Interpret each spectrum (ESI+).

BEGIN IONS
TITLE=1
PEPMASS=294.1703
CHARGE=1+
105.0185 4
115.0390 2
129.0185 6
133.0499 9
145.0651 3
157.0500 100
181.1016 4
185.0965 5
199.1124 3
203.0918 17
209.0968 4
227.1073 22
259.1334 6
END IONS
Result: Formula candidates: C16H24NO4+ (85% of fragment height). If C16H24NO4+: main product ions: 259.1334 C16H19O3+, 227.1073 C15H15O2+, 209.0968 C15H13O+, 185.0965 C13H13O+, 157.0500 C7H9O4+, 133.0499 C5H9O4+, 129.0185 C5H5O4+, 105.0185 C3H5O4+. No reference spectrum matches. Eluted at 6.8 min.

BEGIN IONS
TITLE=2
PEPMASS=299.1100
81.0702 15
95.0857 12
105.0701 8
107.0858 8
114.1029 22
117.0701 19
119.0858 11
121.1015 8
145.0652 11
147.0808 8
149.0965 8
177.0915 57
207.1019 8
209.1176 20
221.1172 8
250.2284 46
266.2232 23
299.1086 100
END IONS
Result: Small ions: 149.0965 C10H13O+, 121.1015 C9H13+, 119.0858 C9H11+, 117.0701 C9H9+, 114.1029 C5H12N3+, 107.0858 C8H11+, 105.0701 C8H9+, 95.0857 C7H11+, 81.0702 C6H9+. No confident formula. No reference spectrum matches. Eluted at 6.8 min.

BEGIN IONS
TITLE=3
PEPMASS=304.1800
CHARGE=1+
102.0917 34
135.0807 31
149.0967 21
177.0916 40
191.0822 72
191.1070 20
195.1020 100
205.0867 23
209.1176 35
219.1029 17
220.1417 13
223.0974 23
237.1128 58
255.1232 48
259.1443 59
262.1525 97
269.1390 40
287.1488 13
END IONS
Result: Small ions: 102.0917 C5H12NO+. No confident formula. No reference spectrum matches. Eluted at 6.8 min.

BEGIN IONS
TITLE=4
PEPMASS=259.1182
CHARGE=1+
87.0443 100 C4H7O2+
93.0701 24 C7H9+
107.0857 29 C8H11+
121.0286 33 C7H5O2+
121.1013 32 C9H13+
125.0963 87 C8H13O+
131.0858 34 C10H11+
135.0806 26 C9H11O+
149.0964 52 C10H13O+
155.0706 72 C8H11O3+
163.1120 24 C11H15O+ loss of CH4O5
177.0912 69 C11H13O2+ loss of CH6O4
181.1227 70 C11H17O2+ loss of CH2O4
185.1330 20
191.1070 32
199.1125 19
209.1175 79
227.1082 26
END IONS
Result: Likely formula C12H18O6 ([M+H]+, ion C12H19O6+). Eluted at 6.9 min.

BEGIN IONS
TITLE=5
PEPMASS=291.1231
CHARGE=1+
87.0444 13 C4H7O2+
101.0599 11 C5H9O2+
121.0287 100 C7H5O2+
121.0650 13 C8H9O+
123.0443 19 C7H7O2+
135.0807 30 C9H11O+
157.1018 11 C12H13+
164.0796 13
171.0809 11 C12H11O+
189.0911 14 C12H13O2+
196.1054 13
205.0979 41
213.0918 18 C14H13O2+ loss of C2H6O3
217.0865 26 C13H13O3+ loss of C3H6O2
231.1018 23 C14H15O3+ loss of C2H4O2
245.1172 24 C15H17O3+ loss of CH2O2
259.0983 16
291.1240 26 precursor
END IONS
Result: Likely formula C16H18O5 ([M+H]+, ion C16H19O5+). Eluted at 6.9 min.

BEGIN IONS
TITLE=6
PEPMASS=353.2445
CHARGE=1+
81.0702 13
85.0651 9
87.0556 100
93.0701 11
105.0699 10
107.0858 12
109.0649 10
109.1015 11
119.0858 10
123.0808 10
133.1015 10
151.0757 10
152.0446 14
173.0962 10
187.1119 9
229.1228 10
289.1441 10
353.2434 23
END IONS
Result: Small ions: 151.0757 C9H11O2+, 133.1015 C10H13+, 123.0808 C8H11O+, 119.0858 C9H11+, 109.1015 C8H13+, 109.0649 C7H9O+, 107.0858 C8H11+, 105.0699 C8H9+, 93.0701 C7H9+, 87.0556 C3H7N2O+, 85.0651 C5H9O+, 81.0702 C6H9+. Formula candidates: C19H33N2O4+ (82% of fragment height). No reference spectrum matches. Eluted at 6.9 min.

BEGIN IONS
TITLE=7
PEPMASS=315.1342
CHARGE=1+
95.0856 2
210.0913 3
212.0918 3
213.1030 9 C13H13N2O+
225.0667 2
226.0741 26 C13H10N2O2+•
227.0835 3
227.1187 7 C14H15N2O+ loss of C3H4O3
229.0977 19 C13H13N2O2+ loss of C4H6O2
240.0895 13 C14H12N2O2+•
241.0976 100 C14H13N2O2+ loss of C3H6O2
255.1132 38 C15H15N2O2+ loss of C2H4O2
256.0846 6
268.0844 2
271.1080 9 C15H15N2O3+ loss of C2H4O
283.1080 76 C16H15N2O3+ loss of CH4O
315.1328 6 precursor
END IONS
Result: Likely formula C17H18N2O4 ([M+H]+, ion C17H19N2O4+). Eluted at 6.9 min.
Ranked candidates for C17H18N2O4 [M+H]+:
  0.30 DMCM, CCc1c(C(=O)OC)ncc2[nH]c3cc(OC)c(OC)cc3c12
  0.24 COC(=O)C=C1c2[nH]c3cc(OC)ccc3c2CCN1C(C)=O
  0.04 COC(=O)CCc1ncc(OC)c2c1[nH]c1c(OC)cccc12 (in silico)
  0.42 none of these

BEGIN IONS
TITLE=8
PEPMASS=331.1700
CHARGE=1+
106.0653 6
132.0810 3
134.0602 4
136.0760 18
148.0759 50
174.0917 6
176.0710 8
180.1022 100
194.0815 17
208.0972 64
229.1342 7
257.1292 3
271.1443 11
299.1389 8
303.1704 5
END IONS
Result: Small ions: 136.0760 C8H10NO+, 106.0653 C7H8N+. Commonly read as 136.0760 (tyrosine immonium), though other structures fit. No confident formula. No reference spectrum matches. Eluted at 6.9 min.

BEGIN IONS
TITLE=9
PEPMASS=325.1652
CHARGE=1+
81.0702 58 C6H9+
93.0702 45 C7H9+
107.0858 55 C8H11+
109.0651 58 C7H9O+
119.0858 47 C9H11+
127.0757 68 C7H11O2+
145.1015 50 C11H13+
161.0964 45 C11H13O+
187.1122 46 C13H15O+
207.1860 72
215.1072 48 C14H15O2+
229.1225 47 C15H17O2+ loss of C2H8O4
233.1174 82 C14H17O3+ loss of C3H8O3
247.1331 67 C15H19O3+ loss of C2H6O3
273.1852 48
275.1278 51 C16H19O4+ loss of CH6O2
307.1541 71 C17H23O5+ loss of H2O
325.1633 100 precursor
END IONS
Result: Likely formula C17H24O6 ([M+H]+, ion C17H25O6+). Eluted at 6.9 min.

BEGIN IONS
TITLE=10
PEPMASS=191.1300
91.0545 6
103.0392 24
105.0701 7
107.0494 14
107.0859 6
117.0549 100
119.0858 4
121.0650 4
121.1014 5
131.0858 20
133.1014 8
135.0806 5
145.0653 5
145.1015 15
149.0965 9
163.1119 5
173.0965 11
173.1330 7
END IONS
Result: Small ions: 163.1119 C11H15O+, 149.0965 C10H13O+, 145.1015 C11H13+, 133.1014 C10H13+, 131.0858 C10H11+, 117.0549 C5H9O3+. No confident formula. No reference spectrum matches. Eluted at 6.9 min.

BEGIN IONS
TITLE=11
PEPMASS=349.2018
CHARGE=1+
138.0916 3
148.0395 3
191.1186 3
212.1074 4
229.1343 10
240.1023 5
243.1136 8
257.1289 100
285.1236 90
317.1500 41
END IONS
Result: Composition C20H29O5+; not identified further. A better scan would help confirm this. Much of the strong signal is not assigned to this ion. Eluted at 6.9 min.

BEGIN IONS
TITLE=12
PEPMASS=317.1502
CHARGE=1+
138.0916 3
148.0396 3
191.1190 2
212.1076 5 C14H14NO+
214.1247 2
228.0885 3
229.1342 18 C14H17N2O+ loss of C3H4O3
240.1025 6 C15H14NO2+ loss of C2H7NO2
242.1041 3
243.1135 14 C14H15N2O2+ loss of C3H6O2
257.1290 100 C15H17N2O2+ loss of C2H4O2
285.1237 67 C16H17N2O3+ loss of CH4O
317.1486 9 precursor
END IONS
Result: Likely formula C17H20N2O4 ([M+H]+, ion C17H21N2O4+). Eluted at 6.9 min.

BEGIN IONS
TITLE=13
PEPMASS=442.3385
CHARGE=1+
81.0703 3
93.0702 5 C7H9+
95.0858 4
99.0806 5 C6H11O+
107.0856 3
115.0755 8 C6H11O2+
117.0913 100 C6H13O2+
123.0807 3
152.1073 4
175.1333 41 C9H19O3+
194.1544 12 C12H20NO+
233.1753 11 C12H25O4+
251.1853 5 C12H27O5+
301.1440 3
379.1758 3
393.1517 6
407.1651 5
425.3120 11 C21H45O8+ loss of NH3
END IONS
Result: Likely PPG (7), CC(O)COC(C)COC(C)COC(C)COC(C)COC(C)COC(C)CO (C21H44O8, [M+NH4]+). Class: Organooxygen compounds. Eluted at 7.0 min.
Ranked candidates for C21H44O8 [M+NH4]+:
  0.72 PPG (7), CC(O)COC(C)COC(C)COC(C)COC(C)COC(C)COC(C)CO
  0.04 CC(O)COCC(C)OCC(C)OCC(C)OCC(C)OCC(C)OCC(C)O
  0.24 none of these

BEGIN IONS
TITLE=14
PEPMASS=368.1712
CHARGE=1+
101.0599 8 C5H9O2+
136.0760 13 C8H10NO+
150.0553 8 C8H8NO2+
153.0551 9 C8H9O3+
164.0709 49 C9H10NO2+
192.0658 100 C10H10NO3+
220.0972 17 C12H14NO3+
224.0924 11 C11H14NO4+
250.1593 8
262.1079 21 C14H16NO4+
278.1907 43
287.1643 46
295.2170 47
323.2122 34
333.1699 34
336.1447 86 C17H22NO6+ loss of CH4O
351.1816 9
368.1714 24 precursor
END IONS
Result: Best ion formula, uncertain: C18H26NO7+. Eluted at 7.0 min.

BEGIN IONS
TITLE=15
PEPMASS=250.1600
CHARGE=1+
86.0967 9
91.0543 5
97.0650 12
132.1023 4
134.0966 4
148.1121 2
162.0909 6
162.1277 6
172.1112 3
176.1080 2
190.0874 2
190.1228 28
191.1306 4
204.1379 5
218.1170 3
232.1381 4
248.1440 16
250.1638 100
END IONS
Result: Small ions: 132.1023 C6H14NO2+, 91.0543 C7H7+, 86.0967 C5H12N+. Commonly read as 91.0543 (benzyl or tropylium), 86.0967 (leucine or isoleucine immonium), though other structures fit. No confident formula. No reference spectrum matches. Eluted at 7.0 min.

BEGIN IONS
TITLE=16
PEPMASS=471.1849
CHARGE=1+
113.0235 2 C5H5O3+
127.0368 2
149.0236 3 C8H5O3+
171.0655 4 C8H11O4+
195.0631 30 C8H12NaO4+
207.0656 2
213.0737 20 C8H14NaO5+
227.0892 1
281.0998 50 C12H18NaO6+
299.1101 30 C12H20NaO7+
367.1371 20 C16H24NaO8+
385.1476 18 C16H26NaO9+ loss of C4H6O2
471.1838 100 precursor
END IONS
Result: Likely CC(O)CC(=O)OC(C)CC(=O)OC(C)CC(=O)OC(C)CC(=O)OC(C)CC(=O)O (C20H32O11, [M+Na]+). Class: Carboxylic acids and derivatives. Eluted at 7.2 min.
Ranked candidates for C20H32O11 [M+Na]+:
  0.78 CC(O)CC(=O)OC(C)CC(=O)OC(C)CC(=O)OC(C)CC(=O)OC(C)CC(=O)O
  0.22 none of these

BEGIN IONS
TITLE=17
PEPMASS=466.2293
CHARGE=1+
87.0443 57 C4H7O2+
105.0548 12 C4H9O3+
111.0441 2
155.0705 100 C8H11O3+
173.0811 37 C8H13O4+
191.0917 15 C8H15O5+
241.1073 11 C12H17O5+
245.1384 4 C12H21O5+
259.1178 30 C12H19O6+
277.1283 14 C12H21O7+
345.1552 7 C16H25O8+
363.1656 4
END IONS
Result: Likely CC(O)CC(=O)OC(C)CC(=O)OC(C)CC(=O)OC(C)CC(=O)OC(C)CC(=O)O (C20H32O11, [M+NH4]+). Eluted at 7.2 min.
Ranked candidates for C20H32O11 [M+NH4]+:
  0.74 CC(O)CC(=O)OC(C)CC(=O)OC(C)CC(=O)OC(C)CC(=O)OC(C)CC(=O)O
  0.26 none of these

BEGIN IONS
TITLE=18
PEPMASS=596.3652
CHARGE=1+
75.0445 25 C3H7O2+
81.0702 19 C6H9+
85.0287 52 C4H5O2+
91.0392 49 C3H7O3+
93.0549 100 C3H9O3+
93.0700 14 C7H9+
97.0287 32 C5H5O2+
127.0392 38 C6H7O3+
133.1014 16 C10H13+
145.0498 58 C6H9O4+
149.1331 14 C11H17+
159.1171 17 C12H15+
163.0605 75 C6H11O5+
195.1386 20 C12H19O2+
255.1081 25 C9H19O8+
275.2009 60 C18H27O2+
289.2166 16 C19H29O2+
307.2275 39 C19H31O3+
END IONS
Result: Best ion formula, uncertain: C26H55NNaO12+. Another ion of the same compound would help confirm this. Eluted at 7.2 min.

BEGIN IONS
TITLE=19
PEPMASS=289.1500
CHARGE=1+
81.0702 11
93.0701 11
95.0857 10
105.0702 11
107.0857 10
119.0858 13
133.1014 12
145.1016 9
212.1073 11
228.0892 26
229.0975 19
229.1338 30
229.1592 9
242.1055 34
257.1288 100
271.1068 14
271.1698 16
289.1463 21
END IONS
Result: Small ions: 81.0702 C6H9+. No confident formula. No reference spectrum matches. Eluted at 7.3 min.

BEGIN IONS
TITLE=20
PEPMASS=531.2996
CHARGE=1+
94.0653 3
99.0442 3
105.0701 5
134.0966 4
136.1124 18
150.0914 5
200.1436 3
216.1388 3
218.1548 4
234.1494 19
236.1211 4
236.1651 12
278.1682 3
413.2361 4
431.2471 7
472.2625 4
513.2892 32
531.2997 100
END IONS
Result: Mass differences fit H2O to 513.2892. Small ions: 150.0914 C9H12NO+, 136.1124 C9H14N+, 134.0966 C9H12N+, 105.0701 C8H9+, 99.0442 C5H7O2+, 94.0653 C6H8N+. Formula candidates: C29H44N2O5P+ (96% of fragment height); C30H44ClN2O4+ (100% of fragment height). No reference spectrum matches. Eluted at 7.3 min.

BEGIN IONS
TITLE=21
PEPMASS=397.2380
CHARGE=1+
81.0702 8 C6H9+
93.0700 8 C7H9+
105.0700 8 C8H9+
119.0858 12 C9H11+
131.0858 10 C10H11+
133.1015 8 C10H13+
135.0807 8 C9H11O+
145.1015 11 C11H13+
151.0756 14 C9H11O2+
159.0809 11 C11H11O+
161.0964 8 C11H13O+
165.0915 9 C10H13O2+
171.1172 18 C13H15+
199.1121 12 C14H15O+
199.1808 24
207.1387 8 C13H19O2+
217.1226 9 C14H17O2+
397.2384 100 precursor
END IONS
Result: Likely formula C25H32O4 ([M+H]+, ion C25H33O4+). Class: Prenol lipids. Eluted at 7.5 min.

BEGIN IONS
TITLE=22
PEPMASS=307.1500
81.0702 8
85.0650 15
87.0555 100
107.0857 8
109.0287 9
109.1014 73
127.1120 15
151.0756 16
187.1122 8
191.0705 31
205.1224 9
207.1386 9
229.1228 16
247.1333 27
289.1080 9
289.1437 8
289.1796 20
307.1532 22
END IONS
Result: Small ions: 151.0756 C9H11O2+, 127.1120 C8H15O+, 109.1014 C8H13+, 109.0287 C6H5O2+, 107.0857 C8H11+, 87.0555 C3H7N2O+, 85.0650 C5H9O+, 81.0702 C6H9+. No confident formula. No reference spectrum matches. Eluted at 7.5 min.

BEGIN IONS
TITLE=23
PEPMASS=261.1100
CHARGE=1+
85.0650 3 C5H9O+
105.0699 3 C8H9+
107.0857 7 C8H11+
119.0857 3 C9H11+
125.0963 5 C8H13O+
133.1013 12 C10H13+
137.0599 8 C8H9O2+
145.1015 3 C11H13+
151.1120 4 C10H15O+
159.1171 3 C12H15+
161.0965 6 C11H13O+
173.0961 3 C12H13O+ loss of CH5NaO3
179.1069 11 C11H15O2+ loss of C2H3NaO2
201.1278 3
211.1324 3
219.1382 4
243.1380 3
261.1102 100 precursor
END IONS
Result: Likely formula C13H18O4 ([M+Na]+, ion C13H18NaO4+). Eluted at 7.5 min.

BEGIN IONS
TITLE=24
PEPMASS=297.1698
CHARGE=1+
81.0702 38 C6H9+
107.0857 39 C8H11+
119.0856 41 C9H11+
121.1012 38 C9H13+
131.0857 41 C10H11+
141.0548 57 C7H9O3+
145.1014 46 C11H13+
149.0965 57 C10H13O+
159.0808 46 C11H11O+
159.1171 37 C12H15+
169.0499 40 C8H9O4+
173.1327 37 C13H17+
177.0912 58 C11H13O2+
205.0864 44
205.1225 37 C13H17O2+ loss of C3H8O3
219.1022 39 C13H15O3+ loss of C3H10O2
265.1077 54
265.1804 100
END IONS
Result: Best ion formula, uncertain: C16H25O5+. Eluted at 7.5 min.

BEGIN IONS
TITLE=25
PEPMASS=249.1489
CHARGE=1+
81.0702 14 C6H9+
93.0700 19 C7H9+
95.0493 23 C6H7O+
100.0394 17
105.0701 15 C8H9+
107.0857 16 C8H11+
119.0857 30 C9H11+
133.1013 17 C10H13+
147.0806 100 C10H11O+
149.0963 14 C10H13O+
161.0963 14 C11H13O+ loss of C4H8O2
171.1171 13 C13H15+ loss of C2H6O3
175.0757 27 C11H11O2+ loss of C4H10O
189.0911 13 C12H13O2+ loss of C3H8O
189.1277 25 C13H17O+ loss of C2H4O2
203.1436 18 C14H19O+ loss of CH2O2
231.1384 33 C15H19O2+ loss of H2O
249.1482 64 precursor
END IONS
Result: Likely formula C15H20O3 ([M+H]+, ion C15H21O3+). Eluted at 7.6 min.

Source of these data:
Source given for the study: environmental samples
Mass spectrometer: Q Exactive
Sample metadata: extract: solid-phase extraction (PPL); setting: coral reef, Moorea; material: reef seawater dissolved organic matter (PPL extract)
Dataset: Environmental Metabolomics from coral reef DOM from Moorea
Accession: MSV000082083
